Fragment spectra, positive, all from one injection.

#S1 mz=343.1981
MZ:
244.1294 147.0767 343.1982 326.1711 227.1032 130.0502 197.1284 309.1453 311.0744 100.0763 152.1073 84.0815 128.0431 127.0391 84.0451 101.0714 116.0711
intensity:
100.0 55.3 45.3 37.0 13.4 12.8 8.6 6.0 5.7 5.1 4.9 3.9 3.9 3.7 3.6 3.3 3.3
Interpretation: [M+H]+ of C15H26N4O5; a weak lead is Val-Pro-Gln, CC(C)C(N)C(=O)N1CCCC1C(=O)NC(CCC(N)=O)C(=O)O or something close to it. Estimated probability 0.55. Eluted at 39 s.
Ranked candidates for C15H26N4O5 [M+H]+: 55% Val-Pro-Gln, CC(C)C(N)C(=O)N1CCCC1C(=O)NC(CCC(N)=O)C(=O)O | 45% not listed
Assigned peaks: 343.1982: precursor | 326.1711: C15H24N3O5+ (loss of NH3) | 244.1294: C10H18N3O4+ (loss of C5H9NO) | 227.1032: C10H15N2O4+ | 197.1284: C10H17N2O2+ | 152.1073: C9H14NO+ | 147.0767: C5H11N2O3+ | 130.0502: C5H8NO3+ | 100.0763: C5H10NO+

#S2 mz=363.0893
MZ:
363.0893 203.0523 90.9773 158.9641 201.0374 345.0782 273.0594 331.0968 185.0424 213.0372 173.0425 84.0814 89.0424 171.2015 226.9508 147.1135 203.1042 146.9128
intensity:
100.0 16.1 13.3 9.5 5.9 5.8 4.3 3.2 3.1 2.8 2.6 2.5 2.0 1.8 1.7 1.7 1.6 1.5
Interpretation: Mass differences fit C6H10O5 to 201.0374. By mass alone: 147.1135 C6H15N2O2+, 84.0814 C5H10N+. Possible markers: 84.0814 (lysine or pipecolate immonium). Eluted at 33 s.

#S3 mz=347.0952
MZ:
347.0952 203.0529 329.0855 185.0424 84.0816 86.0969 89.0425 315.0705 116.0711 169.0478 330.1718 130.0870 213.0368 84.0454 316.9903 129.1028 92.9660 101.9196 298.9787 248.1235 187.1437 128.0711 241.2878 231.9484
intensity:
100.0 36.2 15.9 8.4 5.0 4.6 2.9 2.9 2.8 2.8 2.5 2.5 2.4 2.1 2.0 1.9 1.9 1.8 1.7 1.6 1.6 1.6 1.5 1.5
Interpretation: Formula candidates: C10H15N6O8+ 0.16. Mass differences fit H2O to 329.0855, C6H10O5 to 185.0424. By mass alone: 130.0870 C6H12NO2+, 129.1028 C6H13N2O+, 116.0711 C5H10NO2+, 86.0969 C5H12N+, 84.0816 C5H10N+. Eluted at 39 s.

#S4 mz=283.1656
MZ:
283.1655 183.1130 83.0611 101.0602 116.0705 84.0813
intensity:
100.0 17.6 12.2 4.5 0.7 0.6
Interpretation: Formula candidates: C14H23N2O4+ 0.86. The first would be C14H22N2O4 as [M+H]+. If C14H23N2O4+: peaks explained: 183.1130 C9H15N2O2+, 101.0602 C5H9O2+, 83.0611 C4H7N2+. Eluted at 162 s.

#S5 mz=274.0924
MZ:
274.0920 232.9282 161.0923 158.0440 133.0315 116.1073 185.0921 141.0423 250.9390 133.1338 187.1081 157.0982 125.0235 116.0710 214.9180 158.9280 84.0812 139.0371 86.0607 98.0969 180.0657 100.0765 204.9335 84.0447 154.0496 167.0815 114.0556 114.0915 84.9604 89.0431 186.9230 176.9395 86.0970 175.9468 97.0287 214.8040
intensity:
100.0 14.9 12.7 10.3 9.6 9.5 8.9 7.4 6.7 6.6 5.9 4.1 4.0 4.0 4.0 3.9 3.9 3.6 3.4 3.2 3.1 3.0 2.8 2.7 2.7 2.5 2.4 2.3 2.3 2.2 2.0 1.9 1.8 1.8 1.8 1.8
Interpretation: Reads as inorganic or metal-containing ion. A better scan would help confirm this. Estimated probability 0.59. Eluted at 41 s.

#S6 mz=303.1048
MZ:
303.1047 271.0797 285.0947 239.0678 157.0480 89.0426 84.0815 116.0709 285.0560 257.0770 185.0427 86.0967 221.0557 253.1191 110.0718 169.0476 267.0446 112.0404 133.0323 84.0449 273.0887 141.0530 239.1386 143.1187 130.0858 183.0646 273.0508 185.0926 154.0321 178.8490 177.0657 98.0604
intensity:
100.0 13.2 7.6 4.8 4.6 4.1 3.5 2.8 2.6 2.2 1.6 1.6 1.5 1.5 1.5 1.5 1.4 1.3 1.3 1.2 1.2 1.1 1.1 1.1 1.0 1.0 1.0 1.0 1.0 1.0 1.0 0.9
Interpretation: Mass differences fit H2O to 285.0947, CH4O to 271.0797, C6H10O4 to 157.0480. By mass alone: 116.0709 C5H10NO2+, 98.0604 C5H8NO+, 86.0967 C5H12N+, 84.0815 C5H10N+, 84.0449 C4H6NO+. Possible markers: 84.0815 (lysine or pipecolate immonium). Eluted at 37 s.

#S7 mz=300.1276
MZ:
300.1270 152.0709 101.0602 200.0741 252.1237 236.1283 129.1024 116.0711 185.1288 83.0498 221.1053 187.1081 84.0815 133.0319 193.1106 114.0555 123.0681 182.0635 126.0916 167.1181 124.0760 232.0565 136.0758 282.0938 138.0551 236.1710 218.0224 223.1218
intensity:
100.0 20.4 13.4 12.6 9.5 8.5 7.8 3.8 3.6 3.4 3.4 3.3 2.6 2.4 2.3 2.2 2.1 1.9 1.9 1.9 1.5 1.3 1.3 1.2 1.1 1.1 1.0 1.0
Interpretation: Mass differences fit CH4S to 252.1237. By mass alone: 152.0709 C8H10NO2+, 138.0551 C7H8NO2+, 136.0758 C8H10NO+, 126.0916 C7H12NO+, 124.0760 C7H10NO+, 116.0711 C5H10NO2+, 114.0555 C5H8NO2+, 101.0602 C5H9O2+, 84.0815 C5H10N+, 83.0498 C5H7O+. Eluted at 60 s.

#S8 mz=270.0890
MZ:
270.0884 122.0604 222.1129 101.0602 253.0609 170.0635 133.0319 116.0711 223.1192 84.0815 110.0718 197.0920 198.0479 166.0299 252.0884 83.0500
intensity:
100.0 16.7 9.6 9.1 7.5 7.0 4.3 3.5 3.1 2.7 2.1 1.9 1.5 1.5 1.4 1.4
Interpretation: Formula candidates: C12H17NO4P+ 0.80. By mass alone: 122.0604 C7H8NO+, 116.0711 C5H10NO2+, 101.0602 C5H9O2+, 84.0815 C5H10N+, 83.0500 C5H7O+. Possible markers: 84.0815 (lysine or pipecolate immonium). Eluted at 50 s.

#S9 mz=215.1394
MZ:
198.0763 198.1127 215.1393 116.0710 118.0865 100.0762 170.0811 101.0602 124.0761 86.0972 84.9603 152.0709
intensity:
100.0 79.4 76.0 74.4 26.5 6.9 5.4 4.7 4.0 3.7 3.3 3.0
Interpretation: C10H19N2O3+; most likely C10H18N2O3 as [M+H]+. No structure assigned. Estimated probability 0.95. Eluted at 48 s.
Assigned peaks: 215.1393: precursor | 198.1127: C10H16NO3+ (loss of NH3) | 170.0811: C8H12NO3+ (loss of C2H7N) | 124.0761: C7H10NO+ (loss of C3H9NO2) | 118.0865: C5H12NO2+ (loss of C5H7NO) | 116.0710: C5H10NO2+ (loss of C5H9NO) | 101.0602: C5H9O2+ | 100.0762: C5H10NO+

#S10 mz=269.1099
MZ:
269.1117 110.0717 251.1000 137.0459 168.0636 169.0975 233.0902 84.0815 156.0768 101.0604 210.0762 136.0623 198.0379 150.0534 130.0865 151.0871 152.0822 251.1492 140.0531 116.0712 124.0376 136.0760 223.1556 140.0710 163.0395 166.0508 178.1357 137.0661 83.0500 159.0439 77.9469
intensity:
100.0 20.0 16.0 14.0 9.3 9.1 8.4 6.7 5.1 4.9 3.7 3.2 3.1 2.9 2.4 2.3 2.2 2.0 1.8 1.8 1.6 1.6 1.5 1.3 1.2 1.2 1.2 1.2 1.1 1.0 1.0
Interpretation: Mass differences fit H2O to 251.1000, 2 H2O to 233.0902. By mass alone: 169.0975 C8H13N2O2+, 140.0710 C7H10NO2+, 136.0623 C5H6N5+, 130.0865 C6H12NO2+, 116.0712 C5H10NO2+, 101.0604 C5H9O2+, 84.0815 C5H10N+, 83.0500 C5H7O+. Possible markers: 136.0623 (protonated adenine), 84.0815 (lysine or pipecolate immonium). Eluted at 34 s.

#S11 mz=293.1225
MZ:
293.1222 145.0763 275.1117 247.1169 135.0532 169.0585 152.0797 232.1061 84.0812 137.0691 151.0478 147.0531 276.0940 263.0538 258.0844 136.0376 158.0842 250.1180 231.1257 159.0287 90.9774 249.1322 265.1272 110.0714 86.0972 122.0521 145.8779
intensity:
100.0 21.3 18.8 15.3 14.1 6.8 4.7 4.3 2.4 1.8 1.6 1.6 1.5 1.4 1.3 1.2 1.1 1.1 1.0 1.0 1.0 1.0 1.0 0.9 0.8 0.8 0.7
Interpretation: C11H18N4NaO4+; most likely C11H18N4O4 as [M+Na]+. No structure assigned. A better scan would help confirm this. Estimated probability 0.88. Eluted at 40 s.
Assigned peaks: 293.1222: precursor | 275.1117: C11H16N4NaO3+ (loss of H2O) | 265.1272: C10H18N4NaO3+ (loss of CO) | 250.1180: C10H17N3NaO3+ (loss of HNCO) | 249.1322: C10H18N4NaO2+ (loss of CO2) | 247.1169: C10H16N4NaO2+ (loss of CH2O2) | 232.1061: C10H15N3NaO2+ (loss of CH3NO2) | 169.0585: C5H10N2NaO3+ | 159.0287: C5H4N4NaO+ | 152.0797: C5H11N3NaO+ | 151.0478: C5H8N2NaO2+ | 147.0531: C6H8N2NaO+ | 145.0763: C9H9N2+ | 137.0691: C5H10N2NaO+ | 136.0376: C5H7NNaO2+ | 135.0532: C5H8N2NaO+ | 110.0714: C5H8N3+ | 84.0812: C5H10N+

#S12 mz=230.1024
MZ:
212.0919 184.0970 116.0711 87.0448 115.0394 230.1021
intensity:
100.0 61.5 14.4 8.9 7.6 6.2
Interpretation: [M+H]+ of C10H15NO5, probably 1-(4-carboxybutanoyl)pyrrolidine-2-carboxylic acid, O=C(O)CCCC(=O)N1CCCC1C(=O)O. Likely class: Carboxylic acids and derivatives. Estimated probability 0.72. Eluted at 165 s.
Ranked candidates for C10H15NO5 [M+H]+: 72% 1-(4-carboxybutanoyl)pyrrolidine-2-carboxylic acid, O=C(O)CCCC(=O)N1CCCC1C(=O)O | 3% 1-[(3R)-3-carboxybutanoyl]pyrrolidine-2-carboxylic acid, CC(CC(=O)N1CCCC1C(=O)O)C(=O)O | 25% not listed
Assigned peaks: 230.1021: precursor | 212.0919: C10H14NO4+ (loss of H2O) | 184.0970: C9H14NO3+ (loss of CH2O2) | 116.0711: C5H10NO2+ (*N1CCCC1C(=O)O) | 115.0394: C5H7O3+ (*C(=O)CCCC(=O)O) | 87.0448: C4H7O2+ (*CCCC(=O)O)

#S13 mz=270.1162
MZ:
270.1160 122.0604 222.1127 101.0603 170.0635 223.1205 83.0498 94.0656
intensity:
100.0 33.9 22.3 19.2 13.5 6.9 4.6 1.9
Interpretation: Formula candidates: C13H20NO3S+ 0.88. The first would be C13H19NO3S as [M+H]+. If C13H20NO3S+: fragment formulas: 222.1127 C12H16NO3+, 170.0635 C8H12NOS+, 122.0604 C7H8NO+, 101.0603 C5H9O2+, 94.0656 C6H8N+, 83.0498 C5H7O+. Mass differences fit CH4S to 222.1127. Eluted at 127 s.

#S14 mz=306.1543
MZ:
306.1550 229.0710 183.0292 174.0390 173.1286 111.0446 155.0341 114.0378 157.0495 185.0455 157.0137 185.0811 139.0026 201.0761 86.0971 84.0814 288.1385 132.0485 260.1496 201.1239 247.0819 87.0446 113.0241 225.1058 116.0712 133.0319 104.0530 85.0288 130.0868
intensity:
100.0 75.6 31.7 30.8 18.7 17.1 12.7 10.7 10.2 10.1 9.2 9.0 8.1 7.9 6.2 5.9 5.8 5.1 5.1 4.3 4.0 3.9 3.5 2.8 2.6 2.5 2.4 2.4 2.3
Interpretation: Best ion formula, uncertain: C13H24NO7+. Estimated probability 0.81. Eluted at 42 s.
Assigned peaks: 306.1550: precursor | 260.1496: C12H22NO5+ (loss of CH2O2) | 247.0819: C10H15O7+ (loss of C3H9N) | 229.0710: C10H13O6+ (loss of C3H11NO) | 201.0761: C9H13O5+ | 185.0811: C9H13O4+ | 157.0495: C7H9O4+ | 157.0137: C6H5O5+ | 155.0341: C7H7O4+ | 113.0241: C5H5O3+ | 111.0446: C6H7O2+ | 87.0446: C4H7O2+ | 86.0971: C5H12N+ | 84.0814: C5H10N+

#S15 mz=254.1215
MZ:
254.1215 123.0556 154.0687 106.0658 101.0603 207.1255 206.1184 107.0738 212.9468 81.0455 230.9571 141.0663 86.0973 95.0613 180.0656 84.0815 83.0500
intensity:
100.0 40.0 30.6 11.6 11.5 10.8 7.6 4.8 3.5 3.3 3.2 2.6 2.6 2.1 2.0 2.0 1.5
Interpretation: Mass differences fit CH4S to 206.1184. By mass alone: 141.0663 C6H9N2O2+, 106.0658 C7H8N+, 101.0603 C5H9O2+, 95.0613 C5H7N2+, 86.0973 C5H12N+, 81.0455 C4H5N2+. Eluted at 172 s.

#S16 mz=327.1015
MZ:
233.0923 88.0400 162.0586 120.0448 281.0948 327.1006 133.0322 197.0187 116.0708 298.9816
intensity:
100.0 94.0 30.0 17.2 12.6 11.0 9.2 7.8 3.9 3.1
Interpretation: C14H19N2O5S+; most likely C14H18N2O5S as [M+H]+. No structure assigned. Estimated probability 0.84. Eluted at 181 s.
Assigned peaks: 327.1006: precursor | 233.0923: C12H13N2O3+ (loss of C2H6O2S) | 162.0586: C6H12NO2S+ | 133.0322: C5H9O2S+ | 120.0448: C7H6NO+ | 88.0400: C3H6NO2+

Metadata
Organism: Mus musculus
Mass spectrometer: Q Exactive
Study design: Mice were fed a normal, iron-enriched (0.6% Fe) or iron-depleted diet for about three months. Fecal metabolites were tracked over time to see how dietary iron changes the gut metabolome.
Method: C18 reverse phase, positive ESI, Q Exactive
Health: healthy
Treatment: normal chow diet (control)
Material: feces
Extract: methanol-water (4:1)
Time: day 96
Data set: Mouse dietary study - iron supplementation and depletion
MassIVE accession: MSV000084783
